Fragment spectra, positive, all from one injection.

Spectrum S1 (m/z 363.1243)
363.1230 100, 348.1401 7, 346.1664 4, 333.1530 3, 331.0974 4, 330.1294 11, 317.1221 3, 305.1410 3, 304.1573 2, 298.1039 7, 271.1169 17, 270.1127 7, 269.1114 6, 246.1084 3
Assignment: Ion C13H24NaO10+, likely [M+Na]+ of C13H24O10; structure open. Observed at 1.0 min.

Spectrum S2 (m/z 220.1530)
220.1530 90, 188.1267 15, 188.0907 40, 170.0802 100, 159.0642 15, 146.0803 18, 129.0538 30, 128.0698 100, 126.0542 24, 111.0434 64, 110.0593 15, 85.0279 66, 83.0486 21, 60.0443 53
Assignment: Ion C10H22NO4+, likely [M+H]+ of C10H21NO4; structure open. Observed at 1.1 min.

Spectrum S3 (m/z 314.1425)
265.0901 64 "C10H17O8+ loss of CH7NO", 247.0795 18 "C10H15O7+ loss of CH9NO2", 229.0693 100 "C10H13O6+ loss of CH11NO3", 211.0587 16 "C10H11O5+", 199.0586 17 "C9H11O5+", 169.0486 19 "C8H9O4+", 151.0382 18 "C8H7O3+", 139.0382 20 "C7H7O3+", 133.0488 22 "C5H9O4+", 127.0382 91 "C6H7O3+", 115.0383 37 "C5H7O3+", 103.0384 27 "C4H7O3+", 97.0278 27 "C5H5O2+", 85.0278 36 "C4H5O2+"
Assignment: [M+NH4]+ of C11H20O9; a weak lead is COC(=O)C1(OC)CC(O)C(O)C(C(O)C(O)CO)O1 or something close to it. Class: Organooxygen compounds. Observed at 1.1 min.
Structure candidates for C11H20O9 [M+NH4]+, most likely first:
COC(=O)C1(OC)CC(O)C(O)C(C(O)C(O)CO)O1: 0.20
other: 0.80

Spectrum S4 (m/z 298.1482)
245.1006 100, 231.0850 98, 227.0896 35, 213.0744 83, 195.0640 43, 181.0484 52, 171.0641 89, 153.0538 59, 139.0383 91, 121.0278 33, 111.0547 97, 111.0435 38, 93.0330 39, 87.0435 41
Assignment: Small ions: 153.0538 C8H9O3+, 139.0383 C7H7O3+, 111.0547 C5H7N2O+, 111.0435 C6H7O2+, 93.0330 C6H5O+, 87.0435 C4H7O2+. Formula: undetermined. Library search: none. Observed at 1.2 min.

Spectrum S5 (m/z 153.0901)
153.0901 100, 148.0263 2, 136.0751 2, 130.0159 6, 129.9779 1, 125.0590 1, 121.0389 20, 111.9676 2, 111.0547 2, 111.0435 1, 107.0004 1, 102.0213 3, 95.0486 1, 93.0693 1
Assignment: Ion C9H13O2+, likely [M+H]+ of C9H12O2; structure open. Observed at 1.3 min.

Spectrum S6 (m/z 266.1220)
248.1105 57 "C10H18NO6+ loss of H2O", 231.0847 27 "C10H15O6+ loss of H2O + NH3", 217.0693 57 "C9H13O6+ loss of CH7NO", 206.1010 32 "C8H16NO5+ loss of C2H4O2", 199.0590 52 "C9H11O5+ loss of CH9NO2", 177.1139 100, 176.1059 42, 174.0754 31 "C7H12NO4+ loss of C3H8O3", 171.0641 39 "C8H11O4+ loss of C2H9NO3", 156.0646 44 "C7H10NO3+", 139.0382 42 "C7H7O3+", 128.0698 36 "C6H10NO2+", 96.0438 38 "C5H6NO+", 88.0388 34 "C3H6NO2+"
Assignment: Ion C10H20NO7+, likely [M+H]+ of C10H19NO7; structure open. Observed at 1.3 min.

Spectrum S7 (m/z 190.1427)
190.1418 5 "C9H20NO3+ (precursor)", 172.0961 5, 158.1166 13 "C8H16NO2+ loss of CH4O", 158.0803 6, 140.0698 6, 132.1012 60 "C6H14NO2+ loss of C3H6O", 116.0699 10 "C5H10NO2+ loss of C4H10O", 114.0907 6 "C6H12NO+ loss of C3H8O2", 113.0590 7 "C6H9O2+ loss of C3H11NO", 98.0595 6 "C5H8NO+ loss of C4H12O2", 88.0751 100 "C4H10NO+", 87.0435 6 "C4H7O2+", 85.0279 7 "C4H5O2+", 73.0518 7
Assignment: Ion C9H20NO3+, likely [M+H]+ of C9H19NO3; structure open. Observed at 1.3 min.
Structure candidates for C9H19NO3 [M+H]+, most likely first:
4-(dimethylamino)-6-methoxy-2-methyloxan-3-ol, COC1CC(N(C)C)C(O)C(C)O1: 0.13
other: 0.87

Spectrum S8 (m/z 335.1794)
335.1780 100 "C14H27N2O7+ (precursor)", 317.1711 8, 317.1112 4, 303.1549 8, 249.1221 3 "C13H17N2O3+ loss of CH10O4", 233.1485 7 "C10H21N2O4+", 226.1058 4 "C11H16NO4+", 214.1062 5 "C10H16NO4+", 194.0801 6, 159.1124 4 "C7H15N2O2+", 134.0592 4 "C8H8NO+", 88.0751 4 "C4H10NO+", 59.0491 5 "C3H7O+", 58.0651 8 "C3H8N+"
Assignment: Tentative composition C14H27N2O7+. Another ion of the same compound would help confirm this. Observed at 1.4 min.

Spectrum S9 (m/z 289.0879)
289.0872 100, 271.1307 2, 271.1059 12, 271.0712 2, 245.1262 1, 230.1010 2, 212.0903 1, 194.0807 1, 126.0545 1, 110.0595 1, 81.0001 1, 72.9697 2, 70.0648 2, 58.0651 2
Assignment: Small ions: 70.0648 C4H8N+, 58.0651 C3H8N+. Formula: undetermined. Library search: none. Observed at 1.4 min.

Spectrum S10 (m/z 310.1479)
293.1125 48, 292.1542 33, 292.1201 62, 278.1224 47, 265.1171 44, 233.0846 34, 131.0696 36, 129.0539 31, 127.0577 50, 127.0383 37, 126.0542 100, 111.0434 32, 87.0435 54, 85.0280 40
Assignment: Mass differences fit CH4O to 278.1224. Small ions: 131.0696 C6H11O3+, 129.0539 C6H9O3+, 127.0383 C6H7O3+, 126.0542 C6H8NO2+, 111.0434 C6H7O2+, 87.0435 C4H7O2+, 85.0280 C4H5O2+. Formula: undetermined. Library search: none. Observed at 1.5 min.

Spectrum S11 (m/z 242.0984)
242.0981 100 "C9H17NNaO5+ (precursor)", 225.0728 1 "C9H14NaO5+ loss of NH3", 224.1602 1, 224.1243 2, 224.0891 2 "C9H15NNaO4+ loss of H2O", 210.0723 1 "C8H13NNaO4+ loss of CH4O", 206.1160 1, 196.1317 1, 194.1170 2, 183.0752 4, 182.1151 1, 168.1006 2 "C9H14NO2+ loss of H3NaO3", 141.0649 3, 70.0649 1 "C4H8N+"
Assignment: Ion C9H17NNaO5+, likely [M+Na]+ of C9H17NO5; structure open. Another ion of the same compound would help confirm this. Observed at 1.5 min.

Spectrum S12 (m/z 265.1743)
247.1063 16, 220.1163 9 "C9H18NO5+ loss of C2H7N", 219.1118 4, 205.0956 4, 188.0907 68 "C8H14NO4+ loss of C3H11NO", 170.0802 100 "C8H12NO3+ loss of C3H13NO2", 128.0699 28 "C6H10NO2+", 127.0579 12, 126.0542 18 "C6H8NO2+", 122.0707 7, 111.0435 13 "C6H7O2+", 110.0594 4, 84.0438 7 "C4H6NO+", 81.0441 4
Assignment: Ion C11H25N2O5+, likely [M+NH4]+ of C11H21NO5; structure open. Observed at 1.5 min.

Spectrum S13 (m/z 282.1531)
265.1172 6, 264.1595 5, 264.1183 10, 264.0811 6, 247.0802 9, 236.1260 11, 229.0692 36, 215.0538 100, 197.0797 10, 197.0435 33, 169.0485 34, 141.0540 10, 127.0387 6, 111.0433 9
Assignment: Tentative composition C11H24NO7+. Another ion of the same compound would help confirm this. Observed at 1.5 min.

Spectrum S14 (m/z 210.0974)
210.0969 100 "C8H12N5O2+ (precursor)", 195.0741 13 "C7H9N5O2+•", 192.1367 1, 192.1004 4, 192.0633 1, 178.0845 1, 164.1057 1, 154.0603 2 "C6H8N3O2+ loss of C2H4N2", 152.0694 1, 150.0896 1, 150.0537 1, 126.0656 2 "C5H8N3O+ loss of C3H4N2O", 87.0436 3 "C4H7O2+", 85.0280 1 "C4H5O2+"
Assignment: Tentative composition C8H12N5O2+. Observed at 1.6 min.

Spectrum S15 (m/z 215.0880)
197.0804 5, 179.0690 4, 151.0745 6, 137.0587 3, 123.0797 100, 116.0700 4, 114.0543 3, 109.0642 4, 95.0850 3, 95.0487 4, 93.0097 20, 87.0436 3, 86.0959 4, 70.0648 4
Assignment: Tentative formulas, best first: C8H16NaO5+ (54% of fragment height). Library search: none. Observed at 1.6 min.

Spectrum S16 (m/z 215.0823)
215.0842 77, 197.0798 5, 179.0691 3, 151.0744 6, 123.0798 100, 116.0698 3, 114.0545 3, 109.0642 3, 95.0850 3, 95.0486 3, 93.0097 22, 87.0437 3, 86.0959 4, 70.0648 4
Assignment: Small ions: 151.0744 C9H11O2+, 123.0798 C8H11O+. Formula: undetermined. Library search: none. Observed at 1.6 min.

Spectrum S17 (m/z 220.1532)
188.1270 39 "C9H18NO3+ loss of CH4O", 188.0910 32, 175.0857 76, 170.0802 100, 132.1012 79 "C6H14NO2+ loss of C4H8O2", 128.0699 75, 126.0543 38, 120.0568 90 "C8H8O+•", 118.0492 21 "C4H8NO3+", 116.0700 44 "C5H10NO2+", 111.0434 31 "C6H7O2+", 88.0752 71 "C4H10NO+", 84.0440 20 "C4H6NO+", 80.0257 27 "C5H4O+•"
Assignment: Ion C10H22NO4+, likely [M+H]+ of C10H21NO4; structure open. Observed at 1.6 min.

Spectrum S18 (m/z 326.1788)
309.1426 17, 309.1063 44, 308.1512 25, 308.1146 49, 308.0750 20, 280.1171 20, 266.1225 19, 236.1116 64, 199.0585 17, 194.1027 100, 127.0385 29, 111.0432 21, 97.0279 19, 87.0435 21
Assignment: Small ions: 127.0385 C6H7O3+, 111.0432 C6H7O2+, 97.0279 C5H5O2+, 87.0435 C4H7O2+. Formula: undetermined. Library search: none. Observed at 1.7 min.

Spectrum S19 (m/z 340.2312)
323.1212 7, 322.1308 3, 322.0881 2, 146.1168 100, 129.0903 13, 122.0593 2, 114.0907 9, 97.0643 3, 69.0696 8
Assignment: Small ions: 146.1168 C7H16NO2+, 129.0903 C7H13O2+, 114.0907 C6H12NO+, 69.0696 C5H9+. Tentative formulas, best first: C15H34NO7+ (69% of fragment height). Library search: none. Observed at 1.7 min.

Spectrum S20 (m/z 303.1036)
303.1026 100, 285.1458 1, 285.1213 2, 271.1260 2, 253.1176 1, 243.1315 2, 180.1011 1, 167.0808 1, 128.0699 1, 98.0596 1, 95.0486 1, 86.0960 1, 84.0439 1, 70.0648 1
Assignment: Small ions: 98.0596 C5H8NO+, 95.0486 C6H7O+, 86.0960 C5H12N+, 84.0439 C4H6NO+, 70.0648 C4H8N+. Formula: undetermined. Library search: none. Observed at 1.8 min.

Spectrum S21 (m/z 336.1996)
336.2024 47 "C15H30NO7+ (precursor)", 319.1277 3, 318.1737 2, 318.1374 3, 318.1014 2, 304.1738 33 "C14H26NO6+ loss of CH4O", 239.1474 6 "C10H23O6+ loss of C5H7NO", 162.1115 100 "C7H16NO3+", 160.0959 4 "C7H14NO3+", 144.1011 10 "C7H14NO2+", 99.0435 5 "C5H7O2+", 89.0592 3, 74.0597 2, 58.0651 7 "C3H8N+"
Assignment: Ion C15H30NO7+, likely [M+H]+ of C15H29NO7; structure open. Observed at 1.8 min.

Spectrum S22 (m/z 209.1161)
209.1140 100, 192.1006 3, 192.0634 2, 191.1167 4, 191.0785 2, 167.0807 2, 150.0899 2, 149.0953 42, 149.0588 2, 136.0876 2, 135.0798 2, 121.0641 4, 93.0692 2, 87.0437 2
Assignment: Mass differences fit C2H4O2 to 149.0953. Small ions: 149.0953 C10H13O+, 121.0641 C8H9O+. Tentative formulas, best first: C12H17O3+ (54% of fragment height). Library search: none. Observed at 1.9 min.

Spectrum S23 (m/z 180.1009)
180.1006 100 "C10H14NO2+ (precursor)", 162.1268 12, 162.0903 6 "C10H12NO+ loss of H2O", 162.0538 4, 153.1014 3, 148.0749 55 "C9H10NO+ loss of CH4O", 121.0640 4 "C8H9O+ loss of C2H5NO", 121.0277 3 "C7H5O2+ loss of C3H9N", 120.0801 6 "C8H10N+ loss of C2H4O2", 111.9677 3, 96.0802 3 "C6H10N+ loss of C4H4O2", 91.0537 14 "C7H7+ loss of C3H7NO2", 88.0752 3 "C4H10NO+ loss of C6H4O", 60.0807 3 "C3H10N+"
Assignment: Ion C10H14NO2+, likely [M+H]+ of C10H13NO2; structure open. Observed at 1.9 min.

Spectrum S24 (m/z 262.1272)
244.1356 38, 230.1007 52 "C10H16NO5+ loss of CH4O", 227.0896 32 "C11H15O5+ loss of H2O + NH3", 220.1160 65 "C9H18NO5+ loss of C2H2O", 212.0910 38 "C10H14NO4+ loss of CH6O2", 188.0907 61 "C8H14NO4+ loss of C3H6O2", 170.0794 51 "C8H12NO3+ loss of C3H8O3", 167.0693 45 "C9H11O3+ loss of C2H9NO3", 158.0803 61 "C7H12NO3+", 153.0539 51 "C8H9O3+", 126.0543 100 "C6H8NO2+", 125.0590 42 "C7H9O2+", 111.0435 46 "C6H7O2+", 86.0596 39 "C4H8NO+"
Assignment: Ion C11H20NO6+, likely [M+H]+ of C11H19NO6; structure open. Observed at 1.9 min.

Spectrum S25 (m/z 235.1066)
235.1069 100 "C12H15N2O3+ (precursor)", 217.1299 3, 217.0963 20 "C12H13N2O2+ loss of H2O", 217.0606 1, 203.1098 2, 193.0966 1 "C10H13N2O2+ loss of C2H2O", 191.1168 5 "C11H15N2O+ loss of CO2", 189.1024 2, 161.0984 2, 143.0894 2, 128.0701 2 "C6H10NO2+", 113.0590 2 "C6H9O2+", 111.0435 2 "C6H7O2+", 99.0435 1 "C5H7O2+"
Assignment: Ion C12H15N2O3+, likely [M+H]+ of C12H14N2O3; structure open. Observed at 1.9 min.

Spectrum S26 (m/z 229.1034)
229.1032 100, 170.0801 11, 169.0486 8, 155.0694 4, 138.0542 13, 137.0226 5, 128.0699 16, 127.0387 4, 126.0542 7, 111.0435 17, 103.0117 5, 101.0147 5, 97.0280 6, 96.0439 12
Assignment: Small ions: 170.0801 C8H12NO3+, 169.0486 C8H9O4+, 155.0694 C8H11O3+. Formula: undetermined. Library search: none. Observed at 1.9 min.

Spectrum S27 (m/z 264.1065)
246.1110 31, 232.1163 24, 214.1059 25, 214.0696 18 "C9H12NO5+ loss of CH6O2", 199.0592 23 "C9H11O5+ loss of CH7NO2", 196.0594 30 "C9H10NO4+ loss of CH8O3", 182.0802 18 "C9H12NO3+ loss of CH6O4", 172.0595 24 "C7H10NO4+ loss of C3H8O3", 169.0486 84 "C8H9O4+ loss of C2H9NO3", 154.0489 22 "C7H8NO3+", 137.0227 23 "C7H5O3+", 126.0543 100 "C6H8NO2+", 114.0543 19 "C5H8NO2+", 84.0439 38 "C4H6NO+"
Assignment: Ion C10H18NO7+, likely [M+H]+ of C10H17NO7; structure open. Observed at 2.0 min.

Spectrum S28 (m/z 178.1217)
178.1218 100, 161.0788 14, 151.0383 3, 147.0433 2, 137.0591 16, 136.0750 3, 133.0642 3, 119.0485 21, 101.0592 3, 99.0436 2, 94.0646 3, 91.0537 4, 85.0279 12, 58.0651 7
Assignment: Ion C11H16NO+, likely [M+H]+ of C11H15NO; structure open. Observed at 2.0 min.

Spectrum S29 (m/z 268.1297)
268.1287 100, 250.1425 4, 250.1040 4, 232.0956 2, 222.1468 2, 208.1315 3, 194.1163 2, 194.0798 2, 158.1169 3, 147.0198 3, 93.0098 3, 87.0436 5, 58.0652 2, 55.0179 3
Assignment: Small ions: 158.1169 C8H16NO2+, 87.0436 C4H7O2+, 58.0652 C3H8N+, 55.0179 C3H3O+. Formula: undetermined. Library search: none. Observed at 2.1 min.

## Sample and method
Listed for the study as a whole: environmental samples, Synechococcus
Mass spectrometer: Q Exactive Plus
Preparation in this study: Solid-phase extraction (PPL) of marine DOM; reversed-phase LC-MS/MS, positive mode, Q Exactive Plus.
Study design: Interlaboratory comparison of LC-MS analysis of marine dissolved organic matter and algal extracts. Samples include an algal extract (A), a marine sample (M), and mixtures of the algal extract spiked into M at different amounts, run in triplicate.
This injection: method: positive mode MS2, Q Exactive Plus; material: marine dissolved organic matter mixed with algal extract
Data set: DOM Inter-Laboratory-LCMS-2021-Lab030
